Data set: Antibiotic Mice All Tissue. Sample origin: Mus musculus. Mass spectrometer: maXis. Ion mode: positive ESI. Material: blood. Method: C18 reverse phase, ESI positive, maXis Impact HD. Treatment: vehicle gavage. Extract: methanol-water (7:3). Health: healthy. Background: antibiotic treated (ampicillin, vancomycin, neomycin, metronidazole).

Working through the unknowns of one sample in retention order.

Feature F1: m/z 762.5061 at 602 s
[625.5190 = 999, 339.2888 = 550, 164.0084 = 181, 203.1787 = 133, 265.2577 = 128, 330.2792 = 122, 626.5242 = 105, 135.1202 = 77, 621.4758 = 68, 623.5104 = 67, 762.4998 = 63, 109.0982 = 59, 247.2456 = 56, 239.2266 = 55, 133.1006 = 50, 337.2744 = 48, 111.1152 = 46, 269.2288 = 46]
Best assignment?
Likely the lipid PE 36:4 (C41H74NO8P, [M+Na]+). Another ion of the same compound would help confirm this. Estimated probability 0.79.
Peak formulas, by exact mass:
- 111.1152 C8H15+
- 133.1006 C10H13+
- 164.0084 C2H8NNaO4P+
- 269.2288 C20H29+
- 625.5190 C39H70NaO4+
- 762.4998 precursor

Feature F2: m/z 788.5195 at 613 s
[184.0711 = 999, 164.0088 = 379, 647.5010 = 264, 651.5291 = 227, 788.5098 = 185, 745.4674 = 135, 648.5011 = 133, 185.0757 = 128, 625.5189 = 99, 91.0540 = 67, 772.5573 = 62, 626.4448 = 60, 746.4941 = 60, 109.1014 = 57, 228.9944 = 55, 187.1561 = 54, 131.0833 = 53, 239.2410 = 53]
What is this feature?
Tentative composition C43H76NNaO8P+. Estimated probability 0.59.
Peak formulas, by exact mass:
- 91.0540 C7H7+
- 109.1014 C8H13+

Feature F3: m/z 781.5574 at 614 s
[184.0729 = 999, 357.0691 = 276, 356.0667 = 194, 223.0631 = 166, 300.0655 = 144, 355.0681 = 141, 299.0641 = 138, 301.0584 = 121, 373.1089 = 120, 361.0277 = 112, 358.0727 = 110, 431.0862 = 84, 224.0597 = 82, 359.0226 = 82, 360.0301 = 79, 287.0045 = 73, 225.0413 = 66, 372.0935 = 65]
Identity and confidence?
A weak lead: PC 36:5, C44H78NO8P, [M+H]+. What was isolated is the M+1 isotope of that ion. Estimated probability 0.67.

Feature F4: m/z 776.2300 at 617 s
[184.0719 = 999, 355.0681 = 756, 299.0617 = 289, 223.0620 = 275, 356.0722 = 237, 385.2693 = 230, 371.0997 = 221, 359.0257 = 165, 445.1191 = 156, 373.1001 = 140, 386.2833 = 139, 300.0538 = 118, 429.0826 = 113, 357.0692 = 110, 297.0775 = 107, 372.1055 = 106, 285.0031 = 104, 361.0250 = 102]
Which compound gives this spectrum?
Likely siloxane background ion. Estimated probability 0.95.

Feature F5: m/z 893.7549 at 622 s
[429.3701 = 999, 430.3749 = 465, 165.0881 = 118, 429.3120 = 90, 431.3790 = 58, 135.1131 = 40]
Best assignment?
Tentative composition C58H101O6+. This scan alone may not settle the call. Estimated probability 0.89.
Peak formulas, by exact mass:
- 429.3120 C31H41O+
- 429.3701 C29H49O2+

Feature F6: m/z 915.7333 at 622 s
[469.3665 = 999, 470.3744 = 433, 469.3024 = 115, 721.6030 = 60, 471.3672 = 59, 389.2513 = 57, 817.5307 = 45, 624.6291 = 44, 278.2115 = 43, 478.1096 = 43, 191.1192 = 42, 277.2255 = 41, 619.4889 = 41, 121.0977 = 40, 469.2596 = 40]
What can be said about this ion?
Tentative composition C58H100NaO6+. Another ion of the same compound would help confirm this. Estimated probability 0.53.
Peak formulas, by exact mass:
- 389.2513 C27H33O2+
- 721.6030 C46H82NaO4+

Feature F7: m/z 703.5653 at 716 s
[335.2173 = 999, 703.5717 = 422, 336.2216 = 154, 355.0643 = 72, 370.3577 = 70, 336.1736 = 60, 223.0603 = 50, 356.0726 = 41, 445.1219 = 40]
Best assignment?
A weak lead: CE 18:2;O2, C45H76O4, [M+Na]+. This scan alone may not settle the call. Estimated probability 0.51.
Peak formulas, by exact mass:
- 335.2173 C18H32NaO4+

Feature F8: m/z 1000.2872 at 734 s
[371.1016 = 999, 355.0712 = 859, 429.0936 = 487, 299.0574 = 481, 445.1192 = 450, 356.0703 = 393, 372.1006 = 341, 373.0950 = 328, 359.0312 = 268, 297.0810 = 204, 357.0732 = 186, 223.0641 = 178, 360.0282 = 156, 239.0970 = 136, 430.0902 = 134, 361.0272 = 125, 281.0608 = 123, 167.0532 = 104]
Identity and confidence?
Likely siloxane background ion. Estimated probability 0.95.

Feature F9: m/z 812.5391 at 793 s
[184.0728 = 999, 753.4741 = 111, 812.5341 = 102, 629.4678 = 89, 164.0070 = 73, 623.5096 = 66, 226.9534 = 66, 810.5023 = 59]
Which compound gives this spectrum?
C44H79NO10P+; most likely C44H78NO10P as [M+H]+. No structure assigned. Likely class: Glycerophospholipids. Estimated probability 0.74.
Peak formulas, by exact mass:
- 753.4741 C41H70O10P+
- 812.5341 precursor
